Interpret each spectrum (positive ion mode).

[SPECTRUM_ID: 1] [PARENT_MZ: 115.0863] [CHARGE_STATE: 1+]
56.050 | 3 [C3H6N+ (loss of C2H5NO)]; 58.065 | 23 [C3H8N+ (loss of C2H3NO)]; 87.092 | 14 [C4H11N2+ (loss of CO)]; 115.087 | 100 [C5H11N2O+ (precursor)]
Tentatively 1,3-Dimethyl-2-imidazolidinone, CN1CCN(C)C1=O (C5H10N2O, [M+H]+). (p = 0.68). RT = 174 s.
Ranked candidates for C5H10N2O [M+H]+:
- 0.68 1,3-Dimethyl-2-imidazolidinone, CN1CCN(C)C1=O
- 0.07 1-methylpiperazin-2-one, CN1CCNCC1=O
- 0.25 not listed

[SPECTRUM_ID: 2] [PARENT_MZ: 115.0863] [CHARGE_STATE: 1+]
56.050 | 3 [C3H6N+ (loss of C2H5NO)]; 58.065 | 23 [C3H8N+ (loss of C2H3NO)]; 69.070 | 1; 87.092 | 14 [C4H11N2+ (loss of CO)];
115.087 | 100 [C5H11N2O+ (precursor)]
Tentatively 1,3-Dimethyl-2-imidazolidinone, CN1CCN(C)C1=O (C5H10N2O, [M+H]+). (p = 0.68). RT = 185 s.
Ranked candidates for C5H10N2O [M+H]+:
- 0.68 1,3-Dimethyl-2-imidazolidinone, CN1CCN(C)C1=O
- 0.07 1-methylpiperazin-2-one, CN1CCNCC1=O
- 0.25 not listed

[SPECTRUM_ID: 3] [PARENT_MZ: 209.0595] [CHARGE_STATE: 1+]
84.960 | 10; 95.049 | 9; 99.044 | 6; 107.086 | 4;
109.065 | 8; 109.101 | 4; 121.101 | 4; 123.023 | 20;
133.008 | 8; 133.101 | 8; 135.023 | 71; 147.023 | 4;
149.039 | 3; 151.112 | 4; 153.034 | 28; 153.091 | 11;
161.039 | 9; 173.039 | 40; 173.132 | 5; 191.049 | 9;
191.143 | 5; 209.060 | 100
Reads as calcium adduct ion (CaC8H13N2O2+). A better scan would help confirm this. (p = 0.81). RT = 191 s

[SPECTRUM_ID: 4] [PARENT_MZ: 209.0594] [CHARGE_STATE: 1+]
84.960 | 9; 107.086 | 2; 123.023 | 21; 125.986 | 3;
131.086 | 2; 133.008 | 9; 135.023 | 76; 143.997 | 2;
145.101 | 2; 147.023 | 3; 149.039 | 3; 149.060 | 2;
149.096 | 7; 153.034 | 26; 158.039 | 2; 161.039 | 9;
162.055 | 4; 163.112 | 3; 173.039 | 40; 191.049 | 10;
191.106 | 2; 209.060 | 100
Reads as calcium adduct ion (CaC8H13N2O2+). A better scan would help confirm this. (p = 0.81). RT = 181 s

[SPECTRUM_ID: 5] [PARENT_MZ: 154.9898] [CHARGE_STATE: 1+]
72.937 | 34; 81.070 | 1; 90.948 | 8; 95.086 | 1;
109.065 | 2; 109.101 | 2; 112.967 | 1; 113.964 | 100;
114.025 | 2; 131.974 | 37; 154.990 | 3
Reads as inorganic or metal-containing ion. (p = 0.80). RT = 194 s

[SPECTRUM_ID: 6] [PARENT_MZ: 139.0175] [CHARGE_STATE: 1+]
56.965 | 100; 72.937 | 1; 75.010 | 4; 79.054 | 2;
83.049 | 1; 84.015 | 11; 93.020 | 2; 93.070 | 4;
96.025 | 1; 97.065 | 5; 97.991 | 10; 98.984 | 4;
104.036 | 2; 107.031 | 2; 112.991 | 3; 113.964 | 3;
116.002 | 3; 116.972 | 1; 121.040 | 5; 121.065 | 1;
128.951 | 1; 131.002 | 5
Reads as calcium adduct ion (CaC4H7N2O+). (p = 0.92). RT = 189 s

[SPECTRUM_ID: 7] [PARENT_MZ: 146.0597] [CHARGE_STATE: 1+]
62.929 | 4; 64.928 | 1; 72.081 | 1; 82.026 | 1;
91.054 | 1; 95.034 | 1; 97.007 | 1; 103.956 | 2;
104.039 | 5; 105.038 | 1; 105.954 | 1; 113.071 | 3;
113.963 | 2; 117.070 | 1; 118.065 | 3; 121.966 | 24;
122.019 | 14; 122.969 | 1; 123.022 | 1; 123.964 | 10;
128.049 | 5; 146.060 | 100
Best ion formula, uncertain: C9H8NO+. Possibly formed in the source. RT = 196 s

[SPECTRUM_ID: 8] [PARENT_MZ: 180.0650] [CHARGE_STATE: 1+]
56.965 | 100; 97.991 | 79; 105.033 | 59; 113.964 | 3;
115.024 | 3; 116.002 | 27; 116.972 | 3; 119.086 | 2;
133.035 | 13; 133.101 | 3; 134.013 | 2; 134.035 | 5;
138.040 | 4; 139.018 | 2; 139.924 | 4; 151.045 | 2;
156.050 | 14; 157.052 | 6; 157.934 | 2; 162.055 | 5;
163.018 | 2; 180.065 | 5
Ion formula C9H10NO3+; adduct and structure open. Much of the strong signal is not assigned to this ion. RT = 191 s

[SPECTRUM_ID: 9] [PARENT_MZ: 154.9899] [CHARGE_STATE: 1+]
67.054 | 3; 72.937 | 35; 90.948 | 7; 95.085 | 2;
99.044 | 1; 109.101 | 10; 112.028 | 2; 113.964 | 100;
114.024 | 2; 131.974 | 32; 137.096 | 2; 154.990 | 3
Reads as inorganic or metal-containing ion. (p = 0.80). RT = 184 s

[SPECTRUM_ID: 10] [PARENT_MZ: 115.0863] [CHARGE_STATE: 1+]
56.050 | 3 [C3H6N+ (loss of C2H5NO)]; 58.065 | 22 [C3H8N+ (loss of C2H3NO)]; 87.092 | 14 [C4H11N2+ (loss of CO)]; 115.087 | 100 [C5H11N2O+ (precursor)]
Tentatively 1,3-Dimethyl-2-imidazolidinone, CN1CCN(C)C1=O (C5H10N2O, [M+H]+). (p = 0.68). RT = 190 s.
Ranked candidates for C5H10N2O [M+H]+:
- 0.68 1,3-Dimethyl-2-imidazolidinone, CN1CCN(C)C1=O
- 0.07 1-methylpiperazin-2-one, CN1CCNCC1=O
- 0.25 not listed

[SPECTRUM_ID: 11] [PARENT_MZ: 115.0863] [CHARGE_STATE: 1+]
56.050 | 3 [C3H6N+ (loss of C2H5NO)]; 58.065 | 21 [C3H8N+ (loss of C2H3NO)]; 87.092 | 14 [C4H11N2+ (loss of CO)]; 115.087 | 100 [C5H11N2O+ (precursor)]
Tentatively 1,3-Dimethyl-2-imidazolidinone, CN1CCN(C)C1=O (C5H10N2O, [M+H]+). (p = 0.68). RT = 196 s.
Ranked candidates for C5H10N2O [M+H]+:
- 0.68 1,3-Dimethyl-2-imidazolidinone, CN1CCN(C)C1=O
- 0.07 1-methylpiperazin-2-one, CN1CCNCC1=O
- 0.25 not listed

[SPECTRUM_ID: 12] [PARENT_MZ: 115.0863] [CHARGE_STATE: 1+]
56.050 | 3 [C3H6N+ (loss of C2H5NO)]; 58.065 | 22 [C3H8N+ (loss of C2H3NO)]; 87.092 | 15 [C4H11N2+ (loss of CO)]; 115.087 | 100 [C5H11N2O+ (precursor)]
Tentatively 1,3-Dimethyl-2-imidazolidinone, CN1CCN(C)C1=O (C5H10N2O, [M+H]+). (p = 0.68). RT = 169 s.
Ranked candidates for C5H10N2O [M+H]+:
- 0.68 1,3-Dimethyl-2-imidazolidinone, CN1CCN(C)C1=O
- 0.07 1-methylpiperazin-2-one, CN1CCNCC1=O
- 0.25 not listed

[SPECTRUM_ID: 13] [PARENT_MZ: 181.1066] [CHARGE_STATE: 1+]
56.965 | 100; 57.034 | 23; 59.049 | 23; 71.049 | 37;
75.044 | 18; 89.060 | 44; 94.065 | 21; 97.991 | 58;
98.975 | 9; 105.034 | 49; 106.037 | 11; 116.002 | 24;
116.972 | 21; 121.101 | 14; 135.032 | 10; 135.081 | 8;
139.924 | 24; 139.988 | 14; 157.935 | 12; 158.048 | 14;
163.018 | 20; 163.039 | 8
Likely formula C7H16O5 ([M+H]+, ion C7H17O5+). Much of the strong signal is not assigned to this ion. RT = 185 s

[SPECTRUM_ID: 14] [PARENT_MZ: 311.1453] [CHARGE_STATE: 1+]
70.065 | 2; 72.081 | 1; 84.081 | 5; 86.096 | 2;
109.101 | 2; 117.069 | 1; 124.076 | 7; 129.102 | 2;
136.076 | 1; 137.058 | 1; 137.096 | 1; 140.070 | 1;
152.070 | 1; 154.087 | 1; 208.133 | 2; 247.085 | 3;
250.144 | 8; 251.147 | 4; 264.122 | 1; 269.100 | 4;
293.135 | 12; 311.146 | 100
Losses from the precursor: H2O to 293.135, C3H6 to 269.100. Low-mass fragments fit 137.096 C9H13O+, 129.102 C6H13N2O+, 117.069 C9H9+, 109.101 C8H13+, 86.096 C5H12N+, 84.081 C5H10N+, 72.081 C4H10N+, 70.065 C4H8N+. Commonly read as 86.096 (leucine or isoleucine immonium), 84.081 (lysine or pipecolate immonium), 70.065 (proline immonium), though other structures fit. Formula: undetermined. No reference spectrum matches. RT = 178 s

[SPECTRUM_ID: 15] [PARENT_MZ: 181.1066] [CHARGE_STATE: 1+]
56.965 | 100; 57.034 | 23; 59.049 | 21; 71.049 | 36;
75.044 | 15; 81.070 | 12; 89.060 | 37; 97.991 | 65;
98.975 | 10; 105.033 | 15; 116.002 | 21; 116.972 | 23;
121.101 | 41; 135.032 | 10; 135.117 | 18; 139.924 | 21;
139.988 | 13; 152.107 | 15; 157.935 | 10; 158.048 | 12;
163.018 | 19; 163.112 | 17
Likely formula C7H16O5 ([M+H]+, ion C7H17O5+). Much of the strong signal is not assigned to this ion. RT = 194 s

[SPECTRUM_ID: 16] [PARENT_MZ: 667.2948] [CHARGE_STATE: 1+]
122.060 | 5 [C7H8NO+]; 124.076 | 20 [C7H10NO+]; 136.075 | 3; 140.071 | 44 [C7H10NO2+];
142.086 | 100 [C7H12NO2+]; 154.086 | 13 [C8H12NO2+]; 164.071 | 39 [C9H10NO2+]; 174.055 | 15 [C10H8NO2+];
182.081 | 63 [C9H12NO3+]; 192.066 | 5 [C10H10NO3+]; 204.065 | 46 [C11H10NO3+]; 206.081 | 31 [C11H12NO3+];
285.123 | 6 [C16H17N2O3+]; 287.138 | 3; 305.149 | 12 [C16H21N2O4+]; 313.118 | 52 [C17H17N2O4+];
321.145 | 8 [C16H21N2O5+]; 331.128 | 12 [C17H19N2O5+]; 337.118 | 5 [C19H17N2O4+]; 345.143 | 13 [C18H21N2O5+];
355.127 | 5; 494.189 | 6
Likely formula C34H42N4O10 ([M+H]+, ion C34H43N4O10+). A better scan would help confirm this. (p = 0.71). RT = 195 s

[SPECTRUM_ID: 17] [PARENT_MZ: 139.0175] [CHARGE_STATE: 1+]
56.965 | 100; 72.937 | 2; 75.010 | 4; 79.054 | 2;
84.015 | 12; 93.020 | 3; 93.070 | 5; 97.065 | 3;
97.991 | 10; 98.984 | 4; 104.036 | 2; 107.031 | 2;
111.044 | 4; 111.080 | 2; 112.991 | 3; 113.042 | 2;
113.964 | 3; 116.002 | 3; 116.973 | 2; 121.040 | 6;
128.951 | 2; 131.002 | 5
Reads as calcium adduct ion (CaC4H7N2O+). (p = 0.92). RT = 175 s

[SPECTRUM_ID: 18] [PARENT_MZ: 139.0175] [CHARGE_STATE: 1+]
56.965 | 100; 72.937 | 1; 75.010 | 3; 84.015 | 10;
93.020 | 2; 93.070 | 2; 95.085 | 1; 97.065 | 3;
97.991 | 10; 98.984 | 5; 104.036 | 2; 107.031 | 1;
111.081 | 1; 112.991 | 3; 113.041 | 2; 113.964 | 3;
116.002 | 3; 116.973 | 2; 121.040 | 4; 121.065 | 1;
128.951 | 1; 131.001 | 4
Reads as calcium adduct ion (CaC4H7N2O+). (p = 0.92). RT = 183 s

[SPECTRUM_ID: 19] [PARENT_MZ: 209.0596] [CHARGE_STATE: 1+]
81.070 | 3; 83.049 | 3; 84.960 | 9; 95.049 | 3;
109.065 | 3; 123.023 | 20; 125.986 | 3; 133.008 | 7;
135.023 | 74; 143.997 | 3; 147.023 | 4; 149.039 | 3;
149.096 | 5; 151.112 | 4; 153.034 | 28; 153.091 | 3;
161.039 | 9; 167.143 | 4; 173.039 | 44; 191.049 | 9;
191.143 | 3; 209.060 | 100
Reads as calcium adduct ion (CaC8H13N2O2+). A better scan would help confirm this. (p = 0.81). RT = 186 s

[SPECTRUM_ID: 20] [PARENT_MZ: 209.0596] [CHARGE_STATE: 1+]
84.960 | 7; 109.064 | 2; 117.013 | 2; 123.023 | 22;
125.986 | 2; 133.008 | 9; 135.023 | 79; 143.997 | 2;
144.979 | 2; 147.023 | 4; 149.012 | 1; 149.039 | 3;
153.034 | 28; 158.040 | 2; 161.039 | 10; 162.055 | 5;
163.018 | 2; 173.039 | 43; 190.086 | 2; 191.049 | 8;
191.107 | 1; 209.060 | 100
Losses from the precursor: H2O to 191.049, 2 H2O to 173.039. Formula candidates: C14H9O2+ 0.76. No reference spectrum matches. RT = 171 s

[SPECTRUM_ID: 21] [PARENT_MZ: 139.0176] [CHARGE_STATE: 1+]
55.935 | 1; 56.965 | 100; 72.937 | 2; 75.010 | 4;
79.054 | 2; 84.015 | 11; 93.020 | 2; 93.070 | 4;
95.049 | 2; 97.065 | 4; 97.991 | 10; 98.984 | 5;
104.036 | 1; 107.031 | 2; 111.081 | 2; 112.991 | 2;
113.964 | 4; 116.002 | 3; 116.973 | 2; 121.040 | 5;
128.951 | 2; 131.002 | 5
Reads as calcium adduct ion (CaC4H7N2O+). (p = 0.92). RT = 169 s

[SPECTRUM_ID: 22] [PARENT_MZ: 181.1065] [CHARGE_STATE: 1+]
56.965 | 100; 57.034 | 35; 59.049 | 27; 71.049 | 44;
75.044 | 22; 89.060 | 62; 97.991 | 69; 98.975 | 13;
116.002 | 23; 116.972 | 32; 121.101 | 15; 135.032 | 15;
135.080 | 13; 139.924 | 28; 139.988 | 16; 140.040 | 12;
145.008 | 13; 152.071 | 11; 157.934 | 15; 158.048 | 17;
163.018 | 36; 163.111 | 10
Likely formula C7H16O5 ([M+H]+, ion C7H17O5+). Much of the strong signal is not assigned to this ion. RT = 178 s

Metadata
Organism or sample type: Gorilla gorilla
Instrument: Q Exactive
Run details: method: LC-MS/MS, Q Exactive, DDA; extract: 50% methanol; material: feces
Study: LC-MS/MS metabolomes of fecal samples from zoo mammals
